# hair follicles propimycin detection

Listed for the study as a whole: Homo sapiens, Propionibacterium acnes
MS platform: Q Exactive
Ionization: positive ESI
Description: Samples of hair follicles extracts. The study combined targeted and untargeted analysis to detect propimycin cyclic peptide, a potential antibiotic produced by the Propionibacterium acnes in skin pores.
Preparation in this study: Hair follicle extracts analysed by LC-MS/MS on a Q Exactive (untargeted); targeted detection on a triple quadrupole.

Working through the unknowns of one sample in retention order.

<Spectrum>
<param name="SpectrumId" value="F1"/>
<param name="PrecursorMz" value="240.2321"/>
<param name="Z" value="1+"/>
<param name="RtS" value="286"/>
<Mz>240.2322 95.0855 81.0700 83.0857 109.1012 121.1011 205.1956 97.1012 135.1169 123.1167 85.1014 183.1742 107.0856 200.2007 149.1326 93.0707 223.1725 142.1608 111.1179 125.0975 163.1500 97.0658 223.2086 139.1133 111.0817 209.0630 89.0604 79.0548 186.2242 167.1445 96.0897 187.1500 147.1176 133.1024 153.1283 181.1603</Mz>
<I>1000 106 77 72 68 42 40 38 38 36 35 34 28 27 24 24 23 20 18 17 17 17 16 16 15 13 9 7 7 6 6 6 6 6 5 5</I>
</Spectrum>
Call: Tentative composition C15H30NO+. Estimated probability 0.77.
Annotated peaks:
  79.0548 = C6H7+
  81.0700 = C6H9+
  83.0857 = C6H11+
  85.1014 = C6H13+
  93.0707 = C7H9+
  95.0855 = C7H11+
  97.0658 = C6H9O+
  97.1012 = C7H13+
  107.0856 = C8H11+
  109.1012 = C8H13+
  111.1179 = C8H15+
  153.1283 = C10H17O+ (C5H13N lost)
  183.1742 = C12H23O+ (C3H7N lost)
  200.2007 = C12H26NO+ (C3H4 lost)
  205.1956 = C15H25+ (H2O + NH3 lost)
  240.2322 = C15H30NO+ (precursor)

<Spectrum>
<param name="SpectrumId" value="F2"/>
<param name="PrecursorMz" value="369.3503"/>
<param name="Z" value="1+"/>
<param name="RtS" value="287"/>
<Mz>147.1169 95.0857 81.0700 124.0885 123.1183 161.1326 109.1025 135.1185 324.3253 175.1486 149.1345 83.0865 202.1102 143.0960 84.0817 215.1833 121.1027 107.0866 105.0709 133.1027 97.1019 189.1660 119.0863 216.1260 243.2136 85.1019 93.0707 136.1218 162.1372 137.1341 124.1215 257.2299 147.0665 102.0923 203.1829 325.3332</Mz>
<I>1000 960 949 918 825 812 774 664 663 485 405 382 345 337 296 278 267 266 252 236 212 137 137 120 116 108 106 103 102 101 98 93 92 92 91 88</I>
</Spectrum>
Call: Fragments with one fitting formula: 161.1326 C12H17+, 147.1169 C11H15+, 119.0863 C9H11+, 107.0866 C8H11+, 105.0709 C8H9+, 102.0923 C5H12NO+, 97.1019 C7H13+, 95.0857 C7H11+, 93.0707 C7H9+, 85.1019 C6H13+, 84.0817 C5H10N+, 83.0865 C6H11+, 81.0700 C6H9+.

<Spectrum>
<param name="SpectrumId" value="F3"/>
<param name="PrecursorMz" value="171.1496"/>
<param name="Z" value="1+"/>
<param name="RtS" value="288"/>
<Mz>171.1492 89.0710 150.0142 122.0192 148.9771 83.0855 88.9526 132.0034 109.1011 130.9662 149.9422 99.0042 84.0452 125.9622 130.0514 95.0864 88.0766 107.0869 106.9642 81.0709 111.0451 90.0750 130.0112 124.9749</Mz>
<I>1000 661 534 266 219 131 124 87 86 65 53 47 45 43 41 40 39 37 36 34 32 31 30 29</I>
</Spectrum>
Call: Tentative composition C9H19N2O+. This spectrum alone may not be enough to confirm it.

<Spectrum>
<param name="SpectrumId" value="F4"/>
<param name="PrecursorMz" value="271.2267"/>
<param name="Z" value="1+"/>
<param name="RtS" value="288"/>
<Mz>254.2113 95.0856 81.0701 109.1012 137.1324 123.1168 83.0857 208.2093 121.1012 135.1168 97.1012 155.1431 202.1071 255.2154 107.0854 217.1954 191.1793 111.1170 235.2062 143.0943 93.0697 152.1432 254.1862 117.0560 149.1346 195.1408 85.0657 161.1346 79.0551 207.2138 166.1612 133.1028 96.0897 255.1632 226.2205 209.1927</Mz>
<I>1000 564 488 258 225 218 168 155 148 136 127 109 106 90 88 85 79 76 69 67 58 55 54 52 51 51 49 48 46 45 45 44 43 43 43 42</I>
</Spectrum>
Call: Tentative composition C16H31O3+. Estimated probability 0.60.
Annotated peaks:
  79.0551 = C6H7+
  81.0701 = C6H9+
  83.0857 = C6H11+
  85.0657 = C5H9O+
  93.0697 = C7H9+
  95.0856 = C7H11+
  97.1012 = C7H13+
  107.0854 = C8H11+
  109.1012 = C8H13+
  111.1170 = C8H15+
  137.1324 = C10H17+
  155.1431 = C10H19O+
  191.1793 = C14H23+ (C2H8O3 lost)
  217.1954 = C16H25+ (3 H2O lost)
  235.2062 = C16H27O+ (2 H2O lost)

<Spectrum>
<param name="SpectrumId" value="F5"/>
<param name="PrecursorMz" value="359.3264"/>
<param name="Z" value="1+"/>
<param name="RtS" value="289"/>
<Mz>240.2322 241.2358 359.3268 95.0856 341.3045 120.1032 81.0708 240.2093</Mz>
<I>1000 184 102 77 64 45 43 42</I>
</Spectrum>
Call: [M]+ of C20H43N2O3; probably CCCCCCCCCCCC(=O)NCCC[N+](C)(C)CC(O)CO or a near isomer. Likely class: Fatty Acyls. Estimated probability 0.72.
Annotated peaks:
  81.0708 = C6H9+
  95.0856 = C7H11+
  240.2322 = C15H30NO+
  359.3268 = C20H43N2O3+ (precursor)
Structure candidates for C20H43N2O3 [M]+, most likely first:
  CCCCCCCCCCCC(=O)NCCC[N+](C)(C)CC(O)CO 0.72
  something else 0.28

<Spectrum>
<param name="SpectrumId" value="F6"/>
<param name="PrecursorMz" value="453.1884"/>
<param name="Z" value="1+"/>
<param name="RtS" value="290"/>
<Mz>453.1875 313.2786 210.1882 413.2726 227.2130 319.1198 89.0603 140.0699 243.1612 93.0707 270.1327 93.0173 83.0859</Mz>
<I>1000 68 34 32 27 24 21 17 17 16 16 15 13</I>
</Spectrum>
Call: Fragments with one fitting formula: 93.0707 C7H9+, 89.0603 C4H9O2+, 83.0859 C6H11+.

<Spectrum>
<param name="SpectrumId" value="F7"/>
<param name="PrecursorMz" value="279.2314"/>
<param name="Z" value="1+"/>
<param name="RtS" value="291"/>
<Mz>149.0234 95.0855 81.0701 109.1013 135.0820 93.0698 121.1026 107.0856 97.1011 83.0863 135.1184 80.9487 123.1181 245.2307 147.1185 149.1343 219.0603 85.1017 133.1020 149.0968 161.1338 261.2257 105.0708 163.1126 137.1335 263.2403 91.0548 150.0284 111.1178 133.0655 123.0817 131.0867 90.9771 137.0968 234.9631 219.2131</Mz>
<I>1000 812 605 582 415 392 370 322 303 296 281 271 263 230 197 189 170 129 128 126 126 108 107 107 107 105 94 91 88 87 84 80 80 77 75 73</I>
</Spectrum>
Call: Composition C18H31O2+; not identified further. A better scan would help confirm this. Estimated probability 0.98.
Annotated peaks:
  81.0701 = C6H9+
  83.0863 = C6H11+
  85.1017 = C6H13+
  91.0548 = C7H7+
  93.0698 = C7H9+
  95.0855 = C7H11+
  97.1011 = C7H13+
  105.0708 = C8H9+
  107.0856 = C8H11+
  109.1013 = C8H13+
  111.1178 = C8H15+
  133.0655 = C9H9O+
  133.1020 = C10H13+
  137.0968 = C9H13O+
  137.1335 = C10H17+
  149.0968 = C10H13O+
  163.1126 = C11H15O+

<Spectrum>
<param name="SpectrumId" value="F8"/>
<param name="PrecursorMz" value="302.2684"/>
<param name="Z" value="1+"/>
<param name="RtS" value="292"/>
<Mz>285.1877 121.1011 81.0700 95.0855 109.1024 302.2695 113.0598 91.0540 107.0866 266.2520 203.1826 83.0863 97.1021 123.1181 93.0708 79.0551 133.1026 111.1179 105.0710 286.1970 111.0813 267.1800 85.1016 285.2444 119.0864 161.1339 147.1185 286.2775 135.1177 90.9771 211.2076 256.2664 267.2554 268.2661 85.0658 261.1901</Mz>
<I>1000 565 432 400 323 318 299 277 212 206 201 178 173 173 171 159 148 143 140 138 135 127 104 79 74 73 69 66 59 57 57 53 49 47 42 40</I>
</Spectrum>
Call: Composition C17H36NO3+; not identified further. A better scan would help confirm this. Estimated probability 0.96.
Annotated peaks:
  79.0551 = C6H7+
  81.0700 = C6H9+
  83.0863 = C6H11+
  85.0658 = C5H9O+
  85.1016 = C6H13+
  91.0540 = C7H7+
  93.0708 = C7H9+
  95.0855 = C7H11+
  97.1021 = C7H13+
  107.0866 = C8H11+
  111.0813 = C7H11O+
  111.1179 = C8H15+
  113.0598 = C6H9O2+
  119.0864 = C9H11+
  285.2444 = C17H33O3+ (NH3 lost)
  302.2695 = C17H36NO3+ (precursor)

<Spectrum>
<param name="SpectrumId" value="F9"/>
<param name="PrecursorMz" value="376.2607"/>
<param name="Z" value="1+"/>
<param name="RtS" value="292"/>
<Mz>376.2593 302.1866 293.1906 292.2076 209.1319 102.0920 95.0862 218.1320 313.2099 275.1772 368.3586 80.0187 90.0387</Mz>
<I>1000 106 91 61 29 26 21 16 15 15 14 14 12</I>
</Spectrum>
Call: Tentatively CC(C)(C)C(=O)Nc1cc(NC(=O)C(C)(C)C)cc(NC(=O)C(C)(C)C)c1 (C21H33N3O3, [M+H]+).

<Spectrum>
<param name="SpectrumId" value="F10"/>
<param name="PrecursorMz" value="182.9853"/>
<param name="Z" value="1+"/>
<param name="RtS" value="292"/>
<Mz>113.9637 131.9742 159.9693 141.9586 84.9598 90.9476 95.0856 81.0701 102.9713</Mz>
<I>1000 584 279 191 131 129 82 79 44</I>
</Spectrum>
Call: Likely inorganic or metal-containing ion. Estimated probability 0.80.

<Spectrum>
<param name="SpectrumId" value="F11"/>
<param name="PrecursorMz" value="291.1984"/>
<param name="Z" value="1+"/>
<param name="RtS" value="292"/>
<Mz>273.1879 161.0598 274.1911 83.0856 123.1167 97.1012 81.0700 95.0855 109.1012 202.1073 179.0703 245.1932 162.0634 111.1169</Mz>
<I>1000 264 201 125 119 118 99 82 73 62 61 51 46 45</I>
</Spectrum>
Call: C15H31O3S+; most likely C15H30O3S as [M+H]+. No structure assigned. A better scan would help confirm this. Estimated probability 0.72.
Annotated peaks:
  81.0700 = C6H9+
  83.0856 = C6H11+
  95.0855 = C7H11+
  97.1012 = C7H13+
  109.1012 = C8H13+
  111.1169 = C8H15+
  245.1932 = C14H29OS+ (CH2O2 lost)
  273.1879 = C15H29O2S+ (H2O lost)

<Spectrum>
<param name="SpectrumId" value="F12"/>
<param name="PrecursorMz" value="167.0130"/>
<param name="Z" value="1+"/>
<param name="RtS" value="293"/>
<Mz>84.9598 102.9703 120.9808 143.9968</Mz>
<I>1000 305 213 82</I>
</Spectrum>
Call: Likely inorganic or metal-containing ion. Estimated probability 0.80.

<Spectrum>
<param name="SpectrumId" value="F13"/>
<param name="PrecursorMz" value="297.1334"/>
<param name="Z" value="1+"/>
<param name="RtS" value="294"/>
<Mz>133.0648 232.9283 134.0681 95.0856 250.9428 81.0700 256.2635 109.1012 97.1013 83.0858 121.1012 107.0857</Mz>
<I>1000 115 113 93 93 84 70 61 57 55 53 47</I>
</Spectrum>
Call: C15H21O6+; most likely C15H20O6 as [M+H]+. No structure assigned. Estimated probability 0.83.
Annotated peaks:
  81.0700 = C6H9+
  83.0858 = C6H11+
  95.0856 = C7H11+
  97.1013 = C7H13+
  107.0857 = C8H11+
  109.1012 = C8H13+
  133.0648 = C9H9O+

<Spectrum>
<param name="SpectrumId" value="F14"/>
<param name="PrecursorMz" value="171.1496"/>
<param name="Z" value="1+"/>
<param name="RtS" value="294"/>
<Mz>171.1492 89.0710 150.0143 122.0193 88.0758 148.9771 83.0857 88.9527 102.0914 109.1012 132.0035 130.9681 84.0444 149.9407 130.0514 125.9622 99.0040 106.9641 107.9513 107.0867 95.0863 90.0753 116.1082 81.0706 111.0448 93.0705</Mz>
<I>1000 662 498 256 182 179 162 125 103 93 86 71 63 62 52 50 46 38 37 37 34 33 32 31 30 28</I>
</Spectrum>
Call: Tentative composition C9H19N2O+. This spectrum alone may not be enough to confirm it.

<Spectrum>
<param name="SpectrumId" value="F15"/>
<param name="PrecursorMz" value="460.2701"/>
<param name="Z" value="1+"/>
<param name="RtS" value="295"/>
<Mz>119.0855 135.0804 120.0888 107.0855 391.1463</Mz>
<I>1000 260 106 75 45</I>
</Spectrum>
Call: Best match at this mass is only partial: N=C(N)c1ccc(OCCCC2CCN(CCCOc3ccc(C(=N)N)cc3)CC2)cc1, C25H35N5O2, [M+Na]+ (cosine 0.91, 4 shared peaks). Fragments with one fitting formula: 119.0855 C9H11+, 107.0855 C8H11+.

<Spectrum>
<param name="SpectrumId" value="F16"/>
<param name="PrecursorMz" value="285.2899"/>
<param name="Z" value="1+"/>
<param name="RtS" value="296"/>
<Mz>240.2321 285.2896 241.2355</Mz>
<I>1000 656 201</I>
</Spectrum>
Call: [M+H]+ of C17H36N2O; probably N-[3-(Dimethylamino)propyl]dodecanamide, CCCCCCCCCCCC(=O)NCCCN(C)C or a near isomer. Likely class: Fatty Acyls. Estimated probability 0.90.
Annotated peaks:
  240.2321 = C15H30NO+ (C2H7N lost)
  285.2896 = C17H37N2O+ (precursor)
Structure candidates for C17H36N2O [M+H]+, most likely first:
  N-[3-(Dimethylamino)propyl]dodecanamide, CCCCCCCCCCCC(=O)NCCCN(C)C 0.90
  something else 0.10
